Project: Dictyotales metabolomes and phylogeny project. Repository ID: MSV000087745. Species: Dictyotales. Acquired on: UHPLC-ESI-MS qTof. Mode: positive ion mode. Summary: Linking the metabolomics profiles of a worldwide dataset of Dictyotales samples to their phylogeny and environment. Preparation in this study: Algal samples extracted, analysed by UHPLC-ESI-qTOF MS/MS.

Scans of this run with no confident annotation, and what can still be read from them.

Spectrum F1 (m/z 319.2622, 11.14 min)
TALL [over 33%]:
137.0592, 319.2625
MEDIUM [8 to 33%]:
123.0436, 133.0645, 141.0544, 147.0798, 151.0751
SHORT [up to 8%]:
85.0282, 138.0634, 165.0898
Tentative composition C21H35O2+.
Peaks:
  319.2625 C21H35O2+ (precursor)
  151.0751 C9H11O2+
  147.0798 C10H11O+
  137.0592 C8H9O2+
  133.0645 C9H9O+
  123.0436 C7H7O2+
  85.0282 C4H5O2+

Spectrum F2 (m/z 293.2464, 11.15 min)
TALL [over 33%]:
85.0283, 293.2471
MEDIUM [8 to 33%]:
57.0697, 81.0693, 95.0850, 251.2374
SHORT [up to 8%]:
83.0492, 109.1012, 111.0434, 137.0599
Ion C19H33O2+, likely [M+H]+ of C19H32O2; structure open.
Peaks:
  293.2471 C19H33O2+ (precursor)
  251.2374 C17H31O+ (loss of C2H2O)
  137.0599 C8H9O2+
  111.0434 C6H7O2+
  109.1012 C8H13+
  95.0850 C7H11+
  85.0283 C4H5O2+
  83.0492 C5H7O+
  81.0693 C6H9+
  57.0697 C4H9+

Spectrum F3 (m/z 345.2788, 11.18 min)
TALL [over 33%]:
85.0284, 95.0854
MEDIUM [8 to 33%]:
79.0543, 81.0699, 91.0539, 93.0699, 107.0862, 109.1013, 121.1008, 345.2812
Tentative composition C23H37O2+.
Peaks:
  345.2812 C23H37O2+ (precursor)
  121.1008 C9H13+
  109.1013 C8H13+
  107.0862 C8H11+
  95.0854 C7H11+
  93.0699 C7H9+
  91.0539 C7H7+
  85.0284 C4H5O2+
  81.0699 C6H9+
  79.0543 C6H7+

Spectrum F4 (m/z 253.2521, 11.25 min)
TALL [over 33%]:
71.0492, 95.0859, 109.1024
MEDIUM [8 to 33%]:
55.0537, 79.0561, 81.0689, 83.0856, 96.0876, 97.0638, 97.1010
Ion C17H33O+, likely [M+H]+ of C17H32O; structure open.
Peaks:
  97.1010 C7H13+
  97.0638 C6H9O+
  95.0859 C7H11+
  83.0856 C6H11+
  81.0689 C6H9+
  71.0492 C4H7O+
  55.0537 C4H7+
Chance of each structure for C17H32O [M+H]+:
  0.13 heptadec-6-en-2-one, CCCCCCCCCCC=CCCCC(C)=O
  0.05 2,5-dimethylpentadec-5-en-3-one, CCCCCCCCCC=C(C)CC(=O)C(C)C
  0.82 none of these

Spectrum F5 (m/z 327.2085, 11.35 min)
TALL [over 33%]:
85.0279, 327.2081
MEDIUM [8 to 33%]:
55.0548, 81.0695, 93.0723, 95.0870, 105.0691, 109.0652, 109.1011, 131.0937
Low-mass fragments fit 109.1011 C8H13+, 109.0652 C7H9O+, 105.0691 C8H9+, 85.0279 C4H5O2+, 81.0695 C6H9+, 55.0548 C4H7+.

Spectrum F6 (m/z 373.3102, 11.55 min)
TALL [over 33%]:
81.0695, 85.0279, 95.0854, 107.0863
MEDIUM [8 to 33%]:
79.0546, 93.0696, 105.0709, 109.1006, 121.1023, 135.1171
Ion C25H41O2+, likely [M+H]+ of C25H40O2; structure open.
Peaks:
  135.1171 C10H15+
  109.1006 C8H13+
  107.0863 C8H11+
  95.0854 C7H11+
  93.0696 C7H9+
  85.0279 C4H5O2+
  81.0695 C6H9+
  79.0546 C6H7+

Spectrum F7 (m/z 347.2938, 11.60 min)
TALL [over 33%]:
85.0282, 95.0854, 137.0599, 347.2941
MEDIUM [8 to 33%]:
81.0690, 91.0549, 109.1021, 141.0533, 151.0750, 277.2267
Tentative composition C23H39O2+.
Peaks:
  347.2941 C23H39O2+ (precursor)
  151.0750 C9H11O2+
  137.0599 C8H9O2+
  109.1021 C8H13+
  95.0854 C7H11+
  91.0549 C7H7+
  85.0282 C4H5O2+
  81.0690 C6H9+
Chance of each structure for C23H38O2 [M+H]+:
  0.14 COC1CC2C3CCC(C(C)CO)C3(C)CCC2C2(C)CCC3CC312
  0.08 Rosterolone, CCCC1(O)CCC2C3CCC4CC(=O)CC(C)C4(C)C3CCC21C
  0.04 CCCC1(O)CCC2C3CCC4CC(=O)C(C)CC4(C)C3CCC21C
  0.04 CC(=O)OCCC1CCC2C3CCC4CCCCC4(C)C3CCC12C
  0.70 none of these

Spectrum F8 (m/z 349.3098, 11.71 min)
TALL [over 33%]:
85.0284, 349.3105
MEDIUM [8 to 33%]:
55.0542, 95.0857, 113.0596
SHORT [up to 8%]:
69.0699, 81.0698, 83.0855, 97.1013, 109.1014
Ion C23H41O2+, likely [M+H]+ of C23H40O2; structure open.
Peaks:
  349.3105 C23H41O2+ (precursor)
  113.0596 C6H9O2+
  109.1014 C8H13+
  97.1013 C7H13+
  95.0857 C7H11+
  85.0284 C4H5O2+
  83.0855 C6H11+
  81.0698 C6H9+
  69.0699 C5H9+
  55.0542 C4H7+
Chance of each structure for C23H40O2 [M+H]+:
  0.15 CCCCCCCCC=CCCCCCCCC1CC(=O)C=C(C)O1 (in silico)
  0.85 none of these

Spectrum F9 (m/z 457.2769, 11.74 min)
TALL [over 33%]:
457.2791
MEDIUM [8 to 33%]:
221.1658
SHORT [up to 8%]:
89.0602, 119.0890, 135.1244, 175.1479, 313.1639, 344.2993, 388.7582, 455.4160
Tentative composition C24H41O8+. This scan alone may not settle the call.

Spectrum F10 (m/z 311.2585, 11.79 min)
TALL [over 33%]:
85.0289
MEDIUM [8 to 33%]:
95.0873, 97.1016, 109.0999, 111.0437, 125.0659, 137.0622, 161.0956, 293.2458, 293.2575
Tentative composition C19H35O3+.
Peaks:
  293.2458 C19H33O2+ (loss of H2O)
  161.0956 C11H13O+
  111.0437 C6H7O2+
  97.1016 C7H13+
  85.0289 C4H5O2+

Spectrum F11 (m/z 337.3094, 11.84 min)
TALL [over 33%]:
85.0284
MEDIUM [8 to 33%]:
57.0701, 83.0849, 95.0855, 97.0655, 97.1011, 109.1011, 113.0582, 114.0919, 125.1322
Formula candidates: C22H41O2+ (67% of fragment height). Under C22H41O2+: fragment formulas: 125.1322 C9H17+, 109.1011 C8H13+, 97.1011 C7H13+, 97.0655 C6H9O+, 95.0855 C7H11+, 85.0284 C4H5O2+, 83.0849 C6H11+, 57.0701 C4H9+.

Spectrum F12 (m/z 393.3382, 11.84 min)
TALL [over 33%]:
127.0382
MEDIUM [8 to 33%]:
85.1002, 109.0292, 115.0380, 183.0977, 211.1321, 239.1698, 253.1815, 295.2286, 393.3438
Low-mass fragments fit 115.0380 C5H7O3+, 109.0292 C6H5O2+.

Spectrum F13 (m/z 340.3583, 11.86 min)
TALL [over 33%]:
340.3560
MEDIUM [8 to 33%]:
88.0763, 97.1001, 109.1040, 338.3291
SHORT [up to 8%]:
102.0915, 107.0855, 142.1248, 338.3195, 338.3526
Composition C22H46NO+; not identified further. This scan alone may not settle the call.

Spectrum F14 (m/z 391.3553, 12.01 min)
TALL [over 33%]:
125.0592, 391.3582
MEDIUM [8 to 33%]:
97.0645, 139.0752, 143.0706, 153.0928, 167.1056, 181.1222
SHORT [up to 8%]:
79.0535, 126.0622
Tentative composition C26H47O2+. This scan alone may not settle the call.
Peaks:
  391.3582 C26H47O2+ (precursor)
  181.1222 C11H17O2+
  139.0752 C8H11O2+
  125.0592 C7H9O2+
  97.0645 C6H9O+
  79.0535 C6H7+

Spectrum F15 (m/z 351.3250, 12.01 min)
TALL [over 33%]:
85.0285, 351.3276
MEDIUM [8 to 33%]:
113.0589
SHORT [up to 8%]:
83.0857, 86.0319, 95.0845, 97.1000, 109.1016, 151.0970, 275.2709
Tentative composition C23H43O2+.
Peaks:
  351.3276 C23H43O2+ (precursor)
  113.0589 C6H9O2+
  109.1016 C8H13+
  85.0285 C4H5O2+
Chance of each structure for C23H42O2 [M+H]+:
  0.10 CCCCCCCCCCCCCCCCCC1CC(=O)C=C(C)O1 (in silico)
  0.90 none of these

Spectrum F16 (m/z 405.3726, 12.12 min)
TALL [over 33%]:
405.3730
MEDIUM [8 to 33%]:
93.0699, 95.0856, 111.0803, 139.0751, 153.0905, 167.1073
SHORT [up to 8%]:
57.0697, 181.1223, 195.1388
Tentative composition C27H49O2+. This scan alone may not settle the call.
Peaks:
  195.1388 C12H19O2+
  181.1223 C11H17O2+
  167.1073 C10H15O2+
  153.0905 C9H13O2+
  139.0751 C8H11O2+
  111.0803 C7H11O+
  95.0856 C7H11+
  93.0699 C7H9+
  57.0697 C4H9+

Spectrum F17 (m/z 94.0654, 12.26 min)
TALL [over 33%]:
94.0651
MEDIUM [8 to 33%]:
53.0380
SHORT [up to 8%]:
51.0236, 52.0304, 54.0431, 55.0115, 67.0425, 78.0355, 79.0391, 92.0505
Composition C6H8N+; not identified further. This scan alone may not settle the call.
Peaks:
  94.0651 C6H8N+ (precursor)
  53.0380 C4H5+ (loss of C2H3N)
  51.0236 C4H3+ (loss of C2H5N)

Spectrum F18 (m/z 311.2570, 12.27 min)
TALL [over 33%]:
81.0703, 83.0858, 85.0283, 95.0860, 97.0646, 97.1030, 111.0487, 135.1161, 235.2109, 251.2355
Ion C19H35O3+, likely [M+H]+ of C19H34O3; structure open.
Peaks:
  251.2355 C17H31O+ (loss of C2H4O2)
  135.1161 C10H15+
  97.0646 C6H9O+
  95.0860 C7H11+
  85.0283 C4H5O2+
  83.0858 C6H11+
  81.0703 C6H9+
Chance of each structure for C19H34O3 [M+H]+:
  0.13 2-[(2S)-2-hydroxytridecyl]-6-methyl-2,3-dihydropyran-4-one, CCCCCCCCCCCC(O)CC1CC(=O)C=C(C)O1
  0.87 none of these

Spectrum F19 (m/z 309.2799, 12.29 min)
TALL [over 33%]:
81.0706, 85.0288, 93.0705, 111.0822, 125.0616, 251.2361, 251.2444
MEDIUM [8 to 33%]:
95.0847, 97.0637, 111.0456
Low-mass fragments fit 95.0847 C7H11+, 93.0705 C7H9+, 85.0288 C4H5O2+, 81.0706 C6H9+.

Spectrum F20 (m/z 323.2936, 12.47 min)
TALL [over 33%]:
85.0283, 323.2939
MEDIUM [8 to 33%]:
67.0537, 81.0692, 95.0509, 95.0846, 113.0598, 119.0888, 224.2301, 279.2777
Tentative composition C21H39O2+.
Peaks:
  113.0598 C6H9O2+
  95.0846 C7H11+
  85.0283 C4H5O2+
  81.0692 C6H9+
  67.0537 C5H7+

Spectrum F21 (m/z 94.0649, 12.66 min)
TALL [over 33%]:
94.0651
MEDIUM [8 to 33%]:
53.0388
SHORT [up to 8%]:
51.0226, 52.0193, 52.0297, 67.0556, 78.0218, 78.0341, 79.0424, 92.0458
Composition C6H8N+; not identified further. This scan alone may not settle the call.
Peaks:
  94.0651 C6H8N+ (precursor)
  79.0424 C5H5N+•
  78.0341 C5H4N+ (loss of CH4)
  53.0388 C4H5+ (loss of C2H3N)
  51.0226 C4H3+ (loss of C2H5N)

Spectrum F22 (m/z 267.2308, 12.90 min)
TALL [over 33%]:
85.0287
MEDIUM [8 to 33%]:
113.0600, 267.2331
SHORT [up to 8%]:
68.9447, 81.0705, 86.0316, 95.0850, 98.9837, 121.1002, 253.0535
Ion C17H31O2+, likely [M+H]+ of C17H30O2; structure open.
Peaks:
  267.2331 C17H31O2+ (precursor)
  113.0600 C6H9O2+
  95.0850 C7H11+
  85.0287 C4H5O2+
  81.0705 C6H9+
Chance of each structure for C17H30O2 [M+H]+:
  0.16 CCCCCCCCCCCC1CC(=O)C=C(C)O1 (in silico)
  0.84 none of these

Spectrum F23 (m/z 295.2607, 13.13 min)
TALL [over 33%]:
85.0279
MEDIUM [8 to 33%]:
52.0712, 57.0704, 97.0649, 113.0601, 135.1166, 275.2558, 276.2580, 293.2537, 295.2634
Tentative composition C19H35O2+. This scan alone may not settle the call.
Peaks:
  295.2634 C19H35O2+ (precursor)
  135.1166 C10H15+
  113.0601 C6H9O2+
  97.0649 C6H9O+
  85.0279 C4H5O2+
  57.0704 C4H9+
Chance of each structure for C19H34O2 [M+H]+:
  0.16 Sterculic acid, CCCCCCCCC1=C(CCCCCCCC(=O)O)C1
  0.04 6-methyl-2-tridecyl-2,3-dihydropyran-4-one, CCCCCCCCCCCCCC1CC(=O)C=C(C)O1
  0.80 none of these

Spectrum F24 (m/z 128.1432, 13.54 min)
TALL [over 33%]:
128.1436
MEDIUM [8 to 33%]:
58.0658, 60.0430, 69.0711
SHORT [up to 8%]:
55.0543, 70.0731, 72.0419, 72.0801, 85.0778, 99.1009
Composition C8H18N+; not identified further. This scan alone may not settle the call.

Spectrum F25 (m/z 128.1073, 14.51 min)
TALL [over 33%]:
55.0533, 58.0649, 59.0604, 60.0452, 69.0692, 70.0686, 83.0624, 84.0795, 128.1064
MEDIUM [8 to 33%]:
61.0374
Tentative composition C7H14NO+. This scan alone may not settle the call.

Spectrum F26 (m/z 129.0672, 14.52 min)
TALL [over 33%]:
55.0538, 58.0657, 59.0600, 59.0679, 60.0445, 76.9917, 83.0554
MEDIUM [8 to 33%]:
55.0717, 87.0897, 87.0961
Low-mass fragments fit 60.0445 C2H6NO+, 59.0600 C2H7N2+, 58.0657 C3H8N+, 55.0538 C4H7+.

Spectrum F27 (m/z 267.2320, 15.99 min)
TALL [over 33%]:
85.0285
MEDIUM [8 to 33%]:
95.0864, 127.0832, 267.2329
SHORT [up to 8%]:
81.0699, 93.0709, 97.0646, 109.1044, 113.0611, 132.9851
Tentative composition C17H31O2+.
Peaks:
  267.2329 C17H31O2+ (precursor)
  97.0646 C6H9O+
  95.0864 C7H11+
  85.0285 C4H5O2+
  81.0699 C6H9+
Chance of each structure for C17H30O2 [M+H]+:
  0.20 Hydroprene, CCOC(=O)C=C(C)C=CCC(C)CCCC(C)C
  0.80 none of these
